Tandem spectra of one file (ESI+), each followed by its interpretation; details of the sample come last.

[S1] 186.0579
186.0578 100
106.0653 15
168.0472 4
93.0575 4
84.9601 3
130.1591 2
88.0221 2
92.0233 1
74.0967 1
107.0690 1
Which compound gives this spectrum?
Ion formula probably C8H12NO2S+. Confidence 0.62. tR 509 s.
Peaks:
  88.0221 = C3H6NS+
  93.0575 = C6H7N+•
  106.0653 = C7H8N+
  168.0472 = C8H10NOS+
  186.0578 = precursor

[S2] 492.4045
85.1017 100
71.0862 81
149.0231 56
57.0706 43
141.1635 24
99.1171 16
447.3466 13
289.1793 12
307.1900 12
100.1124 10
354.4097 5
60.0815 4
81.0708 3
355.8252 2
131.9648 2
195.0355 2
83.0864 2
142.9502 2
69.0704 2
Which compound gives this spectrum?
[M+NH4]+ of C30H50O4; a weak lead is Diundecyl phthalate, CCCCCCCCCCCOC(=O)c1ccccc1C(=O)OCCCCCCCCCCC or something close to it. Likely class: Benzene and substituted derivatives. Confidence 0.58. tR 511 s.
Structure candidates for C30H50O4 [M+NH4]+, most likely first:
  Diundecyl phthalate, CCCCCCCCCCCOC(=O)c1ccccc1C(=O)OCCCCCCCCCCC 0.09
  1-O-decyl 2-O-dodecyl benzene-1,2-dicarboxylate, CCCCCCCCCCCCOC(=O)c1ccccc1C(=O)OCCCCCCCCCC 0.04
  bis(9-methyldecyl) benzene-1,2-dicarboxylate, CC(C)CCCCCCCCOC(=O)c1ccccc1C(=O)OCCCCCCCCC(C)C 0.03
  something else 0.84
Peaks:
  57.0706 = C4H9+
  71.0862 = C5H11+
  85.1017 = C6H13+
  99.1171 = C7H15+
  141.1635 = C10H21+
  149.0231 = C8H5O3+
  307.1900 = C18H27O4+
  447.3466 = C28H47O4+

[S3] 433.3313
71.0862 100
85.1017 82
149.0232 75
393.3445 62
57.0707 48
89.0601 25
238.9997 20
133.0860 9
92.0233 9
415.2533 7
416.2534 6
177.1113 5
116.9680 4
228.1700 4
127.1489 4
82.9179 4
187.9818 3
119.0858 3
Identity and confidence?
Ion C27H45O4+, likely [M+H]+ of C27H44O4; structure open. Likely class: Benzene and substituted derivatives. Confidence 0.88. tR 512 s.
Structure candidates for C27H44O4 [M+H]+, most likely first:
  CC(C)CCCCCCCOC(=O)c1ccccc1C(=O)OCCCCCCC(C)C 0.14
  2-O-decyl 1-O-nonyl benzene-1,2-dicarboxylate, CCCCCCCCCCOC(=O)c1ccccc1C(=O)OCCCCCCCCC 0.09
  something else 0.77
Peaks:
  57.0707 = C4H9+
  71.0862 = C5H11+
  85.1017 = C6H13+
  127.1489 = C9H19+
  149.0232 = C8H5O3+

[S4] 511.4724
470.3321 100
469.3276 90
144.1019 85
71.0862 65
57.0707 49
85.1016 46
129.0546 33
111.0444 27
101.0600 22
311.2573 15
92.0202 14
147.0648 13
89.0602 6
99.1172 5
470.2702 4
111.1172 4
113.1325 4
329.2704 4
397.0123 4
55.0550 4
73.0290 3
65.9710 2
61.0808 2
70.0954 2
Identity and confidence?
Composition C32H63O4+; not identified further. Much of the strong signal is not assigned to this ion. tR 512 s.

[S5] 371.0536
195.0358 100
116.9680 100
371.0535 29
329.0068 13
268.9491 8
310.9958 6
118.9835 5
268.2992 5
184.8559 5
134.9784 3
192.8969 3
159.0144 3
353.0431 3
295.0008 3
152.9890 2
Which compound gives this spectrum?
Likely metal adduct ion. Confidence 0.78. tR 513 s.

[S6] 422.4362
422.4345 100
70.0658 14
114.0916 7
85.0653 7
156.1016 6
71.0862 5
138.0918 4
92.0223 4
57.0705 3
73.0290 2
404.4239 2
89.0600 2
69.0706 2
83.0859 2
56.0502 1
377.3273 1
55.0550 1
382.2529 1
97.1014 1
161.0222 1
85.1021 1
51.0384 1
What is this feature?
Ion formula probably C28H56NO+. Confidence 0.70. tR 513 s.
Structure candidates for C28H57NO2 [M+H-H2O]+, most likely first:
  CCCCCCCCCCCCCCCCCCCCCCNCCCCCC(=O)O (in silico) 0.13
  2-(docosylamino)-3-methylpentanoic acid, CCCCCCCCCCCCCCCCCCCCCCNC(C(=O)O)C(C)CC 0.04
  something else 0.83
Peaks:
  55.0550 = C4H7+
  56.0502 = C3H6N+
  57.0705 = C4H9+
  69.0706 = C5H9+
  70.0658 = C4H8N+
  71.0862 = C5H11+
  83.0859 = C6H11+
  85.0653 = C5H9O+
  85.1021 = C6H13+
  97.1014 = C7H13+
  114.0916 = C6H12NO+
  422.4345 = precursor

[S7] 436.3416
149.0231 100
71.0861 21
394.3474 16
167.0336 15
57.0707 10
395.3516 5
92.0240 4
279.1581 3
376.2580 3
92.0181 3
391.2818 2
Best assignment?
Ion C26H46NO4+, likely [M+NH4]+ of C26H42O4; structure open. Confidence 0.90. tR 514 s.
Structure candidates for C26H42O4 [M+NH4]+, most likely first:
  Dinonyl phthalate, CCCCCCCCCOC(=O)c1ccccc1C(=O)OCCCCCCCCC 0.11
  Octyl decyl phthalate, CCCCCCCCCCOC(=O)c1ccccc1C(=O)OCCCCCCCC 0.05
  1-O-heptyl 2-O-undecyl benzene-1,2-dicarboxylate, CCCCCCCCCCCOC(=O)c1ccccc1C(=O)OCCCCCCC 0.04
  bis(2-ethylheptyl) benzene-1,2-dicarboxylate, CCCCCC(CC)COC(=O)c1ccccc1C(=O)OCC(CC)CCCCC 0.03
  something else 0.77
Peaks:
  57.0707 = C4H9+
  71.0861 = C5H11+
  149.0231 = C8H5O3+
  167.0336 = C8H7O4+

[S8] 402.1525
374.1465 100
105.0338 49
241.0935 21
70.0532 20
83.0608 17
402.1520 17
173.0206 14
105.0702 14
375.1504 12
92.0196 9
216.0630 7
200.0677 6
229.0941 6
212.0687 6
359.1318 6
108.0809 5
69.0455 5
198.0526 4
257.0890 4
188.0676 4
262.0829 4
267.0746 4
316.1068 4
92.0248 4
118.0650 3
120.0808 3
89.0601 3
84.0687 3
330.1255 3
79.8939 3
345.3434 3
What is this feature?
Small ions: 108.0809 C7H10N+, 105.0702 C8H9+, 83.0608 C4H7N2+. tR 515 s.

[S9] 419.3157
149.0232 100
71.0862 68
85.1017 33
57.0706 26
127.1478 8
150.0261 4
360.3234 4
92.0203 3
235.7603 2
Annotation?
Ion C26H43O4+, likely [M+H]+ of C26H42O4; structure open. Confidence 0.99. tR 515 s.
Structure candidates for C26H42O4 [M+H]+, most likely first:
  Diisononyl phthalate, CC(C)CCCCCCOC(=O)c1ccccc1C(=O)OCCCCCCC(C)C 0.30
  Bis(3,5,5-trimethylhexyl) phthalate, CC(CCOC(=O)c1ccccc1C(=O)OCCC(C)CC(C)(C)C)CC(C)(C)C 0.05
  bis(2,4-dimethylheptyl) benzene-1,2-dicarboxylate, CCCC(C)CC(C)COC(=O)c1ccccc1C(=O)OCC(C)CC(C)CCC 0.03
  something else 0.62
Peaks:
  57.0706 = C4H9+
  71.0862 = C5H11+
  85.1017 = C6H13+
  127.1478 = C9H19+
  149.0232 = C8H5O3+

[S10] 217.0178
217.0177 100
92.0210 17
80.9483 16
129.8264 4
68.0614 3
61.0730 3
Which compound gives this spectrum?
Likely inorganic or metal-containing ion. This scan alone may not settle the call. Confidence 0.78. tR 516 s.

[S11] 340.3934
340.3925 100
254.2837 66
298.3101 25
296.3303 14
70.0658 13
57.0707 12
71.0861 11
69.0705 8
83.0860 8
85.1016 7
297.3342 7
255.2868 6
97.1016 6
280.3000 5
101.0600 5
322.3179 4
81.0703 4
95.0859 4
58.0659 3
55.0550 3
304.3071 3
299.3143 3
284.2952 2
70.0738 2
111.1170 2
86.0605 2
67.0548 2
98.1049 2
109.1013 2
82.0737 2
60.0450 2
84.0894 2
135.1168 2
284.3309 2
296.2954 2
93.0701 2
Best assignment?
Ion formula probably C23H50N+. tR 516 s.

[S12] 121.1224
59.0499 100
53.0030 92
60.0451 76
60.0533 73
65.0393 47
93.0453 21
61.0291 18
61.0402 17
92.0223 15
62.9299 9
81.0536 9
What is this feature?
Not annotated. tR 516 s.

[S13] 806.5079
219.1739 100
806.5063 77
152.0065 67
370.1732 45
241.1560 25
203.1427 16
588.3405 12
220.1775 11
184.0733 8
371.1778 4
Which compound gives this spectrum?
[M+Na]+ of C48H69N3O6; best candidate, uncertain: Irganox 3114, CC(C)(C)c1cc(Cn2c(=O)n(Cc3cc(C(C)(C)C)c(O)c(C(C)(C)C)c3)c(=O)n(Cc3cc(C(C)(C)C)c(O)c(C(C)(C)C)c3)c2=O)cc(C(C)(C)C)c1O. Likely class: Benzene and substituted derivatives. Confidence 0.69. tR 518 s.
Structure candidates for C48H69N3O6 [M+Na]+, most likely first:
  Irganox 3114, CC(C)(C)c1cc(Cn2c(=O)n(Cc3cc(C(C)(C)C)c(O)c(C(C)(C)C)c3)c(=O)n(Cc3cc(C(C)(C)C)c(O)c(C(C)(C)C)c3)c2=O)cc(C(C)(C)C)c1O 0.69
  something else 0.31
Peaks:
  152.0065 = C3H3N3NaO3+
  184.0733 = C10H11NNaO+
  203.1427 = C14H19O+
  219.1739 = C15H23O+
  370.1732 = C29H22+•
  588.3405 = C33H47N3NaO5+
  806.5063 = precursor

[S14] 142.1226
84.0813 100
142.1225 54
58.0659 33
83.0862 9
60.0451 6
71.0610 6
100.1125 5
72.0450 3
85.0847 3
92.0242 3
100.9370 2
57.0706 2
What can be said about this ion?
Ion C8H16NO+, likely [M+H]+ of C8H15NO; structure open. Confidence 0.72. tR 519 s.
Peaks:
  58.0659 = C3H8N+
  60.0451 = C2H6NO+
  83.0862 = C6H11+
  84.0813 = C5H10N+
  100.1125 = C6H14N+
  142.1225 = precursor

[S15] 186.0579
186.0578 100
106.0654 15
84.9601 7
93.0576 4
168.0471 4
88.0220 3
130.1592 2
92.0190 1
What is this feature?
Ion formula probably C8H12NO2S+. Confidence 0.62. tR 520 s.
Peaks:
  88.0220 = C3H6NS+
  93.0576 = C6H7N+•
  106.0654 = C7H8N+
  168.0471 = C8H10NOS+
  186.0578 = precursor

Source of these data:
Organism: Homo sapiens
Acquired on: Q-Exactive MS
Study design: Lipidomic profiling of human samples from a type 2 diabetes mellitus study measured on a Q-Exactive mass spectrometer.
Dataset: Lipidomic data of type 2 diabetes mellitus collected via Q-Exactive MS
